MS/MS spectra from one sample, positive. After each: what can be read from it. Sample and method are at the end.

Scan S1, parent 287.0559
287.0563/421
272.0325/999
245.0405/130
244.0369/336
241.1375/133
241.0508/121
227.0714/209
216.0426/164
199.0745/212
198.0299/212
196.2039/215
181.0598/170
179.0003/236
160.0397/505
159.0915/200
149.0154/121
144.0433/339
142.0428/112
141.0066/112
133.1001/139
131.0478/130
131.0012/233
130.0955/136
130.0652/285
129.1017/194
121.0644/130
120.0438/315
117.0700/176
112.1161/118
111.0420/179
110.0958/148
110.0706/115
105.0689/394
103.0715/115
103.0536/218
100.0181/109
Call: Losses from the precursor: CH2O2 to 241.0508. Fragments: 179.0003 C8H4ClN2O+, 160.0397 C9H6NO2+, 144.0433 C9H6NO+, 130.0652 C9H8N+, 120.0438 C7H6NO+, 105.0689 C8H9+. Ion formula probably C15H12ClN2O2+. Estimated probability 0.58. tR 7.0 min.

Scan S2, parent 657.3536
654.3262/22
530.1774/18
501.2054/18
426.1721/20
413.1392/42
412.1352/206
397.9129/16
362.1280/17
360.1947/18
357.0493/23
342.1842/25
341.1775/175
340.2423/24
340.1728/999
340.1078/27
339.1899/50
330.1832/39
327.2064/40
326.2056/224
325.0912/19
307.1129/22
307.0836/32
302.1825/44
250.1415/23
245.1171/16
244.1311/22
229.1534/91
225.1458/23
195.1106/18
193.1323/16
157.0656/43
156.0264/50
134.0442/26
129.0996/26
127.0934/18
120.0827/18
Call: Ion C30H54N2NaO12+, likely [2M+Na]+ of C15H27NO6; structure open. Another ion of the same compound would help confirm this. Estimated probability 0.80. tR 7.4 min.

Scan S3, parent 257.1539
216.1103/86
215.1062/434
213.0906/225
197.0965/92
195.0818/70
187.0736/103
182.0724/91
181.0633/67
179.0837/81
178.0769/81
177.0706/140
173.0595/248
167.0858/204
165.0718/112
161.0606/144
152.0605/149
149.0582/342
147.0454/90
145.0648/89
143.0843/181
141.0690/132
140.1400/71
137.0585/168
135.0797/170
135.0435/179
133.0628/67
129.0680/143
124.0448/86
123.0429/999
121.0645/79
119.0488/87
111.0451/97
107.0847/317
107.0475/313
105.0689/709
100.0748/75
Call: Losses from the precursor: C3H6 to 215.1062. By mass alone: 111.0451 C6H7O2+. Tentative formulas, best first: C17H21O2+, score 0.42. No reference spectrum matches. tR 9.1 min.

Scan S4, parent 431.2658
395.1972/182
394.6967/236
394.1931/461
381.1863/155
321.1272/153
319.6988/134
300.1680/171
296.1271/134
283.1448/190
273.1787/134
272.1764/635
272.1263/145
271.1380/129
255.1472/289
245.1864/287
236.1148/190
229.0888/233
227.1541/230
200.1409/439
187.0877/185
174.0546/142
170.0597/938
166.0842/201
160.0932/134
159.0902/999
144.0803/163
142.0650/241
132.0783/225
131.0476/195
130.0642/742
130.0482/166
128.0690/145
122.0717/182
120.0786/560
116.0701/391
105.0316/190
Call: Ion formula probably C23H35N4O4+. Another ion of the same compound would help confirm this. Estimated probability 0.57. tR 7.0 min.

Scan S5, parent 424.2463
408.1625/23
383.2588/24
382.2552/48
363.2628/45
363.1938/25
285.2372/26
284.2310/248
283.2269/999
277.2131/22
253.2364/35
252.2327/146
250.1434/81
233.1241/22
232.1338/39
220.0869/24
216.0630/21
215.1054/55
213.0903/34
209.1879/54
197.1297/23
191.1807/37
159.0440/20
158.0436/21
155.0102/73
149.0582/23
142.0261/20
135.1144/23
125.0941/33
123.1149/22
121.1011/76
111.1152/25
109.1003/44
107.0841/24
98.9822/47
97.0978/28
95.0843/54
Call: Losses from the precursor: C2H8NO4P to 283.2269. Fragment formulas: 283.2269 C17H31O3+, 252.2327 C16H30NO+, 121.1011 C9H13+. Tentatively the lipid LPE 14:1 (C19H38NO7P, [M+H]+). Estimated probability 0.64. tR 8.9 min.

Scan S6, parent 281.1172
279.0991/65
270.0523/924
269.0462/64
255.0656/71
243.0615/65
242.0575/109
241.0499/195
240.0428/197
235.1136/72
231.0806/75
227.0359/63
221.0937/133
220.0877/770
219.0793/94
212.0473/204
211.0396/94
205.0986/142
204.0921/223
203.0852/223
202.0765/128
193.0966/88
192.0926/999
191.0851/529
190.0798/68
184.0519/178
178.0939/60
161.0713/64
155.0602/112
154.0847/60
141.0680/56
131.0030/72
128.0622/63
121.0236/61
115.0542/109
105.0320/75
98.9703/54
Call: Peaks explained: 203.0852 C16H11+, 191.0851 C15H11+. Ion formula probably C18H17O3+. Estimated probability 0.87. tR 8.5 min.

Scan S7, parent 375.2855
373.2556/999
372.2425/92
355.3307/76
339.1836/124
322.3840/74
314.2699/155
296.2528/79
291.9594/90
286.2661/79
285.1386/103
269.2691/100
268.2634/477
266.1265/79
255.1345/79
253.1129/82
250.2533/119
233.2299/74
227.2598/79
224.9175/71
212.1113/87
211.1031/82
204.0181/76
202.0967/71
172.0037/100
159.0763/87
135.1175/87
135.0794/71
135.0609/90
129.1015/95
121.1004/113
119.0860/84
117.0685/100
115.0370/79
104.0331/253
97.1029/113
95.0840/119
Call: By mass alone: 135.1175 C10H15+, 104.0331 C3H6NO3+. Formula: undetermined. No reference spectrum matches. tR 9.1 min.

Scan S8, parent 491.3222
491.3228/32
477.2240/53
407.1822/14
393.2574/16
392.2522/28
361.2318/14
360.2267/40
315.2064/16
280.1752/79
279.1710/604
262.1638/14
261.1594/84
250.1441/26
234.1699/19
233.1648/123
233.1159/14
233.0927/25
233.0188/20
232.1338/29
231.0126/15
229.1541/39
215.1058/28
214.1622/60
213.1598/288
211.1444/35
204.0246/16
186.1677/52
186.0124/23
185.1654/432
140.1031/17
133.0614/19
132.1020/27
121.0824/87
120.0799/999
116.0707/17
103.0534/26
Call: Tentative formulas, best first: C31H43N2O3+, score 0.17. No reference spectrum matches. tR 7.3 min.

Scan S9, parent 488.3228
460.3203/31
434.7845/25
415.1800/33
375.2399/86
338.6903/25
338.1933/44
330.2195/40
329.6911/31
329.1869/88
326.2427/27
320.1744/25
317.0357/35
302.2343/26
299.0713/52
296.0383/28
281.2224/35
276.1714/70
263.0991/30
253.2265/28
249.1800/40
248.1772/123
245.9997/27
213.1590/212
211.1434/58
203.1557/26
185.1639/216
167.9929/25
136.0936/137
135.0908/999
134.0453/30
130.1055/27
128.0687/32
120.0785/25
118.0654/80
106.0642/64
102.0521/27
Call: Tentative formulas, best first: C31H42N3O2+, score 0.14. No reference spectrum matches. tR 8.0 min.

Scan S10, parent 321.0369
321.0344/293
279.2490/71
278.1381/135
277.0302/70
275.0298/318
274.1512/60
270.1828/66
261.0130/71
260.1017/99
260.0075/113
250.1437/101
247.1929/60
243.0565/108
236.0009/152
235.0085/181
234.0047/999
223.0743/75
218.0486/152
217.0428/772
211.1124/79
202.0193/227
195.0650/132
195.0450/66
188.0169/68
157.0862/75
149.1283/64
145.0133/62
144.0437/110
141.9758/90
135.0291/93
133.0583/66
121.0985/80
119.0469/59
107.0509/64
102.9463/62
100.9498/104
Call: Losses from the precursor: CH2O2 to 275.0298. Ion formula probably C14H13N2O3S2+. A better scan would help confirm this. Estimated probability 0.59. tR 7.7 min.

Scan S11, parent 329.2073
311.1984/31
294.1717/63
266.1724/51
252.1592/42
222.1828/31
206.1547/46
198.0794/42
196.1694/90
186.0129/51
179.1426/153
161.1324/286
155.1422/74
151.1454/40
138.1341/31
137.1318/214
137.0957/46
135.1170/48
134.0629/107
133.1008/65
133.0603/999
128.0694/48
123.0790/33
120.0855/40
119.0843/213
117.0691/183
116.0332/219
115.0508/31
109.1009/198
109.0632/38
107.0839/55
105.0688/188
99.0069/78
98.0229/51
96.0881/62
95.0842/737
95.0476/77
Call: By mass alone: 116.0332 C4H6NO3+. Tentative formulas, best first: C16H29N2O5+, score 0.28. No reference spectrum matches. tR 7.3 min.

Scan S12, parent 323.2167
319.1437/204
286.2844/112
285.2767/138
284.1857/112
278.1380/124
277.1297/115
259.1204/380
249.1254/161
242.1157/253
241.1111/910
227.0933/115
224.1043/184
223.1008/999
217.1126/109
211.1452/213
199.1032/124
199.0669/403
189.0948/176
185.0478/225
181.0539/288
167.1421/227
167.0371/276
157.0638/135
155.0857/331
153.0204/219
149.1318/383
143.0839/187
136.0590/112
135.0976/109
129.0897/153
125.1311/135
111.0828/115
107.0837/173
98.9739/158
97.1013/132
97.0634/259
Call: By mass alone: 125.1311 C9H17+, 97.1013 C7H13+. Formula: undetermined. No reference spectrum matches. tR 8.4 min.

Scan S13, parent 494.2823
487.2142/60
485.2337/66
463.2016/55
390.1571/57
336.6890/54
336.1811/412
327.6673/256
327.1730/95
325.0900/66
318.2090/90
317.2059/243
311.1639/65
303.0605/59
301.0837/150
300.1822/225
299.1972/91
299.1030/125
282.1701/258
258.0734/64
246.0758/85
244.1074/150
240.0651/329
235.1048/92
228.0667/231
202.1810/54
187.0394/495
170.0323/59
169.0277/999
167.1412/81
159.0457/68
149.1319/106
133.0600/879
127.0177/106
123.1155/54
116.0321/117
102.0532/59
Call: By mass alone: 116.0321 C4H6NO3+, 102.0532 C4H8NO2+. Formula: undetermined. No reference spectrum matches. tR 7.1 min.

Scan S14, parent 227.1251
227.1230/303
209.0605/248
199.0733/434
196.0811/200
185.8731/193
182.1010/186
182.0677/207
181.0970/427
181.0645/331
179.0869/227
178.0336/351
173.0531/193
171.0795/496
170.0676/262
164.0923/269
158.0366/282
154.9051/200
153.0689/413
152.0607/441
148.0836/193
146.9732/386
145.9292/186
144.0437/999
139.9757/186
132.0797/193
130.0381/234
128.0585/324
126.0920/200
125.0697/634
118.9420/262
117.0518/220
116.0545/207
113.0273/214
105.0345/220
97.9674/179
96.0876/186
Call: Losses from the precursor: C2H7N to 182.0677. Formula: undetermined. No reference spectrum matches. tR 6.9 min.

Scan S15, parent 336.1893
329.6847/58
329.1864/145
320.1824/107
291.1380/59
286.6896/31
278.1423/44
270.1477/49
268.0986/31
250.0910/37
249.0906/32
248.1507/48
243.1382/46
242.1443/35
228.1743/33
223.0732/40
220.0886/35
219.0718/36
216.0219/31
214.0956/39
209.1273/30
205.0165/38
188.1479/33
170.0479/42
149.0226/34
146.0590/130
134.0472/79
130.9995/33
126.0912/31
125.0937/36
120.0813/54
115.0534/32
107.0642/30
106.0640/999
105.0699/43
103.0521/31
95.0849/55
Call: Tentative formulas, best first: C17H26N3O4+, score 0.15. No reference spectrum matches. tR 8.0 min.

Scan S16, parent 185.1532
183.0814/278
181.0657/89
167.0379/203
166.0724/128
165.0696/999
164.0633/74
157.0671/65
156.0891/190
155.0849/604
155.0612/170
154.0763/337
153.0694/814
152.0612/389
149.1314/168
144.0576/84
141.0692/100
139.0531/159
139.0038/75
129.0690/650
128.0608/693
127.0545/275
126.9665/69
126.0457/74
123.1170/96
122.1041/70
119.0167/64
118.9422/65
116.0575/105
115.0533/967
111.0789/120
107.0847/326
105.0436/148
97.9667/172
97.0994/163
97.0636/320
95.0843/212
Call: Losses from the precursor: 2 H2O to 149.1314. Fragments: 149.1314 C11H17+, 111.0789 C7H11O+, 107.0847 C8H11+, 97.0994 C7H13+, 97.0636 C6H9O+, 95.0843 C7H11+. Ion formula probably C11H21O2+. Much of the strong signal is not assigned to this ion. tR 8.4 min.

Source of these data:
Sample origin: Photorhabdus or Xenorhabdus
Instrument: impact
Study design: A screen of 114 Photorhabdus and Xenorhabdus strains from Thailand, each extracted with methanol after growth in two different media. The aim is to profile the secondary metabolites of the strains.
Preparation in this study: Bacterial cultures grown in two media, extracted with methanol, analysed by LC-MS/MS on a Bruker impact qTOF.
Method: Bruker impact qTOF LC-MS/MS
Extract: methanol
Material: bacterial culture extract
Dataset: PhotoXeno Thai screen
Keywords: Thailand, Bacteria, Xenorhabdus, Photorhabdus
